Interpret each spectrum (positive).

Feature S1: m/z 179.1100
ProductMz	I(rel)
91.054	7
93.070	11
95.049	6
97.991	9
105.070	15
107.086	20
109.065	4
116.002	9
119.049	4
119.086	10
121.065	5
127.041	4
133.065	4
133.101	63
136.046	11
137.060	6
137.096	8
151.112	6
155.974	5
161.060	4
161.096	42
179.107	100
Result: Formula: undetermined. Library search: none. It comes off at 4.5 min.

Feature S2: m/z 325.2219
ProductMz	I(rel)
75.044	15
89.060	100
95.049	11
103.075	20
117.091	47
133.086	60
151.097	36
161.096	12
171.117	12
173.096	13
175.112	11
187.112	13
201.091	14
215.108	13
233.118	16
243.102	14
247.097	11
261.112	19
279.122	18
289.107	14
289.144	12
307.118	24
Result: C15H33O7+; most likely C15H32O7 as [M+H]+. No structure assigned. Estimated probability 0.88. It comes off at 4.5 min.
Peak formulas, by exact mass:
- 75.044 C3H7O2+
- 89.060 C4H9O2+
- 95.049 C6H7O+
- 103.075 C5H11O2+
- 117.091 C6H13O2+
- 133.086 C6H13O3+ (loss of C9H20O4)
- 151.097 C6H15O4+ (loss of C9H18O3)
- 161.096 C11H13O+ (loss of C4H20O6)
- 171.117 C13H15+ (loss of C2H18O7)
- 173.096 C12H13O+ (loss of C3H20O6)
- 175.112 C12H15O+ (loss of C3H18O6)

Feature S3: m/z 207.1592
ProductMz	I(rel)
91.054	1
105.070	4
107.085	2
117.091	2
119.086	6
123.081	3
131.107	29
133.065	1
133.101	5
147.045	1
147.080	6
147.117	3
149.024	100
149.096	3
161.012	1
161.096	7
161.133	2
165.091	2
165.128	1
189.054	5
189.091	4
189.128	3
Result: C10H23O4+; most likely C10H22O4 as [M+H]+. No structure assigned. Much of the strong signal is not assigned to this ion. It comes off at 4.5 min.

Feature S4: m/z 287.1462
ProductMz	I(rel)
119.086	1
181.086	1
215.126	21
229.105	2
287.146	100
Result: C12H24NaO6+; most likely C12H24O6 as [M+Na]+. No structure assigned. Estimated probability 0.84. It comes off at 4.5 min.
Peak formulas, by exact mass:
- 181.086 C10H13O3+ (loss of C2H11NaO3)
- 215.126 C9H20NaO4+ (loss of C3H4O2)
- 229.105 C9H18NaO5+ (loss of C3H6O)
- 287.146 C12H24NaO6+ (precursor)

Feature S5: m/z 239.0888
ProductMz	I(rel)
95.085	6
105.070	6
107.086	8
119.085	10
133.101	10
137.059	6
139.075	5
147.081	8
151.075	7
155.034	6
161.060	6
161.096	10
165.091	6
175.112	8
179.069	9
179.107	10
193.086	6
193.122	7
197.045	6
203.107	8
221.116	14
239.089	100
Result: Ion formula C10H16NaO5+; adduct and structure open. This ion alone may not settle the call. Estimated probability 0.97. It comes off at 4.6 min.
Peak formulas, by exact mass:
- 95.085 C7H11+ (loss of C3H5NaO5)
- 105.070 C8H9+ (loss of C2H7NaO5)
- 107.086 C8H11+ (loss of C2H5NaO5)
- 119.085 C9H11+ (loss of CH5NaO5)
- 137.059 C8H9O2+ (loss of C2H7NaO3)
- 139.075 C8H11O2+ (loss of C2H5NaO3)
- 147.081 C10H11O+ (loss of H5NaO4)
- 151.075 C9H11O2+ (loss of CH5NaO3)
- 155.034 C7H7O4+ (loss of C3H9NaO)
- 161.060 C10H9O2+ (loss of H7NaO3)
- 165.091 C10H13O2+ (loss of H3NaO3)
- 239.089 C10H16NaO5+ (precursor)

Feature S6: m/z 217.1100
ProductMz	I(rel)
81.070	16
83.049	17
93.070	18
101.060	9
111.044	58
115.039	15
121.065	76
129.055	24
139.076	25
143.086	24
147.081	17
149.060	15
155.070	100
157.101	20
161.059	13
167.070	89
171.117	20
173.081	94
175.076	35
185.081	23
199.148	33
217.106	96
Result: Low-mass fragments fit 171.117 C13H15+, 157.101 C12H13+, 143.086 C11H11+, 93.070 C7H9+, 83.049 C5H7O+, 81.070 C6H9+. Formula: undetermined. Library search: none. It comes off at 4.6 min.

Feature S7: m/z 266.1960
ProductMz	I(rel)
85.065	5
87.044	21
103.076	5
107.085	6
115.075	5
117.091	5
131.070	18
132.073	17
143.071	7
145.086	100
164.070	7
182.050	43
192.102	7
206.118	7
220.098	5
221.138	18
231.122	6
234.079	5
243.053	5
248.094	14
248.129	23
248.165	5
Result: Precursor loses C2H7N to 221.138. Low-mass fragments fit 103.076 C5H11O2+. Formula: undetermined. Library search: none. It comes off at 4.6 min.

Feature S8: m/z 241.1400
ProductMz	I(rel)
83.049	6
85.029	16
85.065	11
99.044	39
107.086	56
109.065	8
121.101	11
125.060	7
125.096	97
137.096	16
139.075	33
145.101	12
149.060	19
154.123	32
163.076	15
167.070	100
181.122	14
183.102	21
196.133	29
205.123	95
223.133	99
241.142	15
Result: Low-mass fragments fit 85.065 C5H9O+. Formula: undetermined. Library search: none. It comes off at 4.6 min.

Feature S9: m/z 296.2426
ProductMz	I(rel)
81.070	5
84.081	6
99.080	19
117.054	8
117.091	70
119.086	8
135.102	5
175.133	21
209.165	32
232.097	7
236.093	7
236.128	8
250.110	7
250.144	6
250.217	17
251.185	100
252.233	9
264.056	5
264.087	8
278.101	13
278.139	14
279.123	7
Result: Tentatively CCOCC(C)OCC(C)OCC(C)OCC(C)O (C14H30O5, [M+NH4]+). A better scan would help confirm this. Estimated probability 0.56. It comes off at 4.7 min.
Candidates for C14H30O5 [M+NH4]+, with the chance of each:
- CCOCC(C)OCC(C)OCC(C)OCC(C)O 56%
- 2-[2-[2-(2-ethoxypropoxy)propoxy]propoxy]propan-1-ol, CCOC(C)COC(C)COC(C)COC(C)CO 5%
- other 39%
Peak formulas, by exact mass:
- 81.070 C6H9+
- 99.080 C6H11O+ (loss of C8H23NO4)
- 117.054 C5H9O3+ (loss of C9H25NO2)
- 117.091 C6H13O2+ (loss of C8H21NO3)
- 119.086 C9H11+ (loss of C5H23NO5)
- 135.102 C6H15O3+ (loss of C8H19NO2)
- 251.185 C12H27O5+ (loss of C2H7N)

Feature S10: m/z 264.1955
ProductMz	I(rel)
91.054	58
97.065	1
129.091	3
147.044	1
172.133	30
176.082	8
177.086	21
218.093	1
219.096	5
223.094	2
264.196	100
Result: C16H26NO2+; most likely C16H26NO2 as [M]+. No structure assigned. Estimated probability 0.90. It comes off at 4.7 min.
Candidates, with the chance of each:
- COC(=O)CCCCC[N+](C)(C)Cc1ccccc1 as [M]+ (in silico) 21%
- methyl 6-[benzyl(ethyl)amino]hexanoate, CCN(CCCCCC(=O)OC)Cc1ccccc1 as [M+H]+ 9%
- other 70%
Peak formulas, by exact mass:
- 91.054 C7H7+ (loss of C9H19NO2)
- 129.091 C7H13O2+ (loss of C9H13N)
- 172.133 C9H18NO2+ (loss of C7H8)
- 264.196 C16H26NO2+ (precursor)

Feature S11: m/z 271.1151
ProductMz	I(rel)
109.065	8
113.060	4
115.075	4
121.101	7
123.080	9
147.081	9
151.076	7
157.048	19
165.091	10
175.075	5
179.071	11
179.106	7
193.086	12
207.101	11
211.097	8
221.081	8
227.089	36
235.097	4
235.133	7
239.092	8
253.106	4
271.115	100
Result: C11H20NaO6+; most likely C11H20O6 as [M+Na]+. No structure assigned. Estimated probability 0.76. It comes off at 4.8 min.
Peak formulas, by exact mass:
- 109.065 C7H9O+ (loss of C4H11NaO5)
- 113.060 C6H9O2+ (loss of C5H11NaO4)
- 115.075 C6H11O2+ (loss of C5H9NaO4)
- 121.101 C9H13+ (loss of C2H7NaO6)
- 123.080 C8H11O+ (loss of C3H9NaO5)
- 147.081 C10H11O+ (loss of CH9NaO5)
- 151.076 C9H11O2+ (loss of C2H9NaO4)
- 157.048 C5H10NaO4+ (loss of C6H10O2)
- 165.091 C10H13O2+ (loss of CH7NaO4)
- 175.075 C11H11O2+ (loss of H9NaO4)
- 179.071 C10H11O3+ (loss of CH9NaO3)
- 179.106 C11H15O2+ (loss of H5NaO4)
- 193.086 C11H13O3+ (loss of H7NaO3)
- 211.097 C11H15O4+ (loss of H5NaO2)
- 227.089 C9H16NaO5+ (loss of C2H4O)
- 271.115 C11H20NaO6+ (precursor)

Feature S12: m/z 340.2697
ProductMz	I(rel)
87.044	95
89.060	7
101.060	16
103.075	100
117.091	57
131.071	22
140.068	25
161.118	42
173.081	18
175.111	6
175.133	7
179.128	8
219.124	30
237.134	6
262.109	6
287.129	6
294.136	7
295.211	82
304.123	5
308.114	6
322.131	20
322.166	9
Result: Tentative composition C16H38NO6+. Estimated probability 0.53. It comes off at 4.8 min.
Peak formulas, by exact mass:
- 87.044 C4H7O2+
- 89.060 C4H9O2+
- 101.060 C5H9O2+
- 103.075 C5H11O2+
- 117.091 C6H13O2+
- 131.071 C6H11O3+
- 161.118 C8H17O3+ (loss of C8H21NO3)
- 173.081 C8H13O4+ (loss of C8H25NO2)
- 175.133 C9H19O3+ (loss of C7H19NO3)
- 179.128 C8H19O4+ (loss of C8H19NO2)
- 295.211 C14H31O6+ (loss of C2H7N)

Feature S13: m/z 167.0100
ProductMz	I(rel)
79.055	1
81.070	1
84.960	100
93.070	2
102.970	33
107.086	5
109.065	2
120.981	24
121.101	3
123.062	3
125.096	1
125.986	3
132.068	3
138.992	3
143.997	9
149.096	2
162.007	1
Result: Probably not a sample metabolite as such: calcium adduct ion, CaC3H8N2O2Na+. Estimated probability 0.86. It comes off at 4.8 min.

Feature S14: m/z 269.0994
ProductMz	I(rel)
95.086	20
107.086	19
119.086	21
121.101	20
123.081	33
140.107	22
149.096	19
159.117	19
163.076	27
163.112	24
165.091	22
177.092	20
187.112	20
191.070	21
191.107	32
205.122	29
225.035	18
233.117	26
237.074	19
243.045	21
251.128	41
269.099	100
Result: Tentative composition C17H17OS+. This spectrum alone may not be enough to confirm it. It comes off at 4.8 min.

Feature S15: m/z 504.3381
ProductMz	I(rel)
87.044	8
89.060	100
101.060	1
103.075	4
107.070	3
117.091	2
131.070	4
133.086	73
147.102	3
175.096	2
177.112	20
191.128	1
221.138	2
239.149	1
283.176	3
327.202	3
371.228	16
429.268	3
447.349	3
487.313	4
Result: Tentatively OCCOCCOCCOCCOCCCCOCCOCCOCCOCCOCCO or a related isomer (C22H46O11, [M+NH4]+). Estimated probability 0.52. It comes off at 4.8 min.
Candidates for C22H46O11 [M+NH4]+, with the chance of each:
- CCOCCOCCOCCOCCOCCOCCOCCOCCOCCOCCO 30%
- OCCOCCOCCOCCOCCCCOCCOCCOCCOCCOCCO 3%
- other 67%
Peak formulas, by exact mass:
- 87.044 C4H7O2+
- 89.060 C4H9O2+
- 103.075 C5H11O2+
- 133.086 C6H13O3+
- 177.112 C8H17O4+
- 371.228 C16H35O9+ (loss of C6H15NO2)

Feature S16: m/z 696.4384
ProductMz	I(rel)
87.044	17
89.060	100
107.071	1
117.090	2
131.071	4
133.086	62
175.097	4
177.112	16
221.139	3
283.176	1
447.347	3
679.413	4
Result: Likely HO-PEG15-OH, OCCOCCOCCOCCOCCOCCOCCOCCOCCOCCOCCOCCOCCOCCOCCO (C30H62O16, [M+NH4]+). Estimated probability 0.89. It comes off at 4.9 min.
Candidates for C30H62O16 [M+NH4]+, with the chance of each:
- HO-PEG15-OH, OCCOCCOCCOCCOCCOCCOCCOCCOCCOCCOCCOCCOCCOCCOCCO 89%
- other 11%
Peak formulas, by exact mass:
- 87.044 C4H7O2+
- 89.060 C4H9O2+ (piece *CCOCCO)
- 131.071 C6H11O3+
- 133.086 C6H13O3+ (piece *CCOCCOCCO)
- 177.112 C8H17O4+ (piece *CCOCCOCCOCCO)

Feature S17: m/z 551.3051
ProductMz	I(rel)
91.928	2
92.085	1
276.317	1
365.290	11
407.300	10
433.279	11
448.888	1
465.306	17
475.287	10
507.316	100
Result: C25H44N4NaO8+; most likely C25H44N4O8 as [M+Na]+. No structure assigned. This ion alone may not settle the call. Estimated probability 0.89. It comes off at 4.9 min.
Peak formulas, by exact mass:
- 465.306 C22H42N4NaO5+ (loss of C3H2O3)
- 507.316 C24H44N4NaO6+ (loss of CO2)

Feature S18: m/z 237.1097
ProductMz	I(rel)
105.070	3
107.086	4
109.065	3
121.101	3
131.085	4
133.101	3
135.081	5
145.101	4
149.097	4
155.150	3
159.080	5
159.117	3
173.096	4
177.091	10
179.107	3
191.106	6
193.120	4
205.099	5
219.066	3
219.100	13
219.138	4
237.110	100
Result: Tentative composition C11H18NaO4+. This ion alone may not settle the call. Estimated probability 0.86. It comes off at 4.9 min.
Peak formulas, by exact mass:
- 105.070 C8H9+ (loss of C3H9NaO4)
- 107.086 C8H11+ (loss of C3H7NaO4)
- 109.065 C7H9O+ (loss of C4H9NaO3)
- 121.101 C9H13+ (loss of C2H5NaO4)
- 131.085 C10H11+ (loss of CH7NaO4)
- 133.101 C10H13+ (loss of CH5NaO4)
- 135.081 C9H11O+ (loss of C2H7NaO3)
- 145.101 C11H13+ (loss of H5NaO4)
- 149.097 C10H13O+ (loss of CH5NaO3)
- 159.080 C11H11O+ (loss of H7NaO3)
- 177.091 C11H13O2+ (loss of H5NaO2)
- 179.107 C11H15O2+ (loss of H3NaO2)
- 193.120 C10H18NaO2+ (loss of CO2)
- 237.110 C11H18NaO4+ (precursor)

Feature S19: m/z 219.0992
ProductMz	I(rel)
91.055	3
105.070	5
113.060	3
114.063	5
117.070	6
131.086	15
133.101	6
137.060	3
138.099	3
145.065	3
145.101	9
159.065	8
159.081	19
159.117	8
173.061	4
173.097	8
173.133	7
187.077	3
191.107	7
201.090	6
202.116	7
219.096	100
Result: Low-mass fragments fit 137.060 C8H9O2+, 133.101 C10H13+, 113.060 C6H9O2+, 105.070 C8H9+, 91.055 C7H7+. Formula: undetermined. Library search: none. It comes off at 4.9 min.

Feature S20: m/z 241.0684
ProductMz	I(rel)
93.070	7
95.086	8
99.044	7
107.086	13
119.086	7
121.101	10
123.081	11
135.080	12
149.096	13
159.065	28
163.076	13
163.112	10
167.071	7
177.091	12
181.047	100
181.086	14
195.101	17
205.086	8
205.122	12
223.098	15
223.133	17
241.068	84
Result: Tentatively triacetin, CC(=O)OCC(COC(C)=O)OC(C)=O (C9H14O6, [M+Na]+). Estimated probability 0.68. It comes off at 4.9 min.
Candidates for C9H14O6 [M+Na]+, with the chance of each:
- triacetin, CC(=O)OCC(COC(C)=O)OC(C)=O 68%
- other 32%
Peak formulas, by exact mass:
- 93.070 C7H9+ (loss of C2H5NaO6)
- 95.086 C7H11+ (loss of C2H3NaO6)
- 99.044 C5H7O2+ (loss of C4H7NaO4)
- 123.081 C8H11O+ (loss of CH3NaO5)
- 159.065 C7H11O4+ (loss of C2H3NaO2)
- 167.071 C9H11O3+ (loss of H3NaO3)
- 181.047 C7H10NaO4+ (loss of C2H4O2)
- 241.068 C9H14NaO6+ (precursor)

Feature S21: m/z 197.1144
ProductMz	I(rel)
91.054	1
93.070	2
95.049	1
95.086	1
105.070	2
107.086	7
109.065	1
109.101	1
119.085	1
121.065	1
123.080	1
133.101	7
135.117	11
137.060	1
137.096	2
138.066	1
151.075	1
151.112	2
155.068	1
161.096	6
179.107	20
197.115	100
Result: Tentative composition C9H18NaO3+. This ion alone may not settle the call. It comes off at 5.0 min.

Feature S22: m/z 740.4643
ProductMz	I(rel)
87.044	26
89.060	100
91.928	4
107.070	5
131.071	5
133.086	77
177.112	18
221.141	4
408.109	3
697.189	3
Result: Likely HO-PEG16-OH, OCCOCCOCCOCCOCCOCCOCCOCCOCCOCCOCCOCCOCCOCCOCCOCCO (C32H66O17, [M+NH4]+). Estimated probability 0.84. It comes off at 5.0 min.
Candidates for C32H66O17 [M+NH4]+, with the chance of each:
- HO-PEG16-OH, OCCOCCOCCOCCOCCOCCOCCOCCOCCOCCOCCOCCOCCOCCOCCOCCO 84%
- other 16%
Peak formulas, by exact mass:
- 87.044 C4H7O2+
- 89.060 C4H9O2+ (piece *CCOCCO)
- 107.070 C4H11O3+ (piece *OCCOCCO)
- 131.071 C6H11O3+
- 133.086 C6H13O3+ (piece *CCOCCOCCO)
- 177.112 C8H17O4+ (piece *CCOCCOCCOCCO)

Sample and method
Organism: Pseudo-nitzschia delicatissima
Acquired on: Q-Exactive
Sample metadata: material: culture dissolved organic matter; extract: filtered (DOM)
Dataset: Pseudonitzschia Metabolomes
Accession: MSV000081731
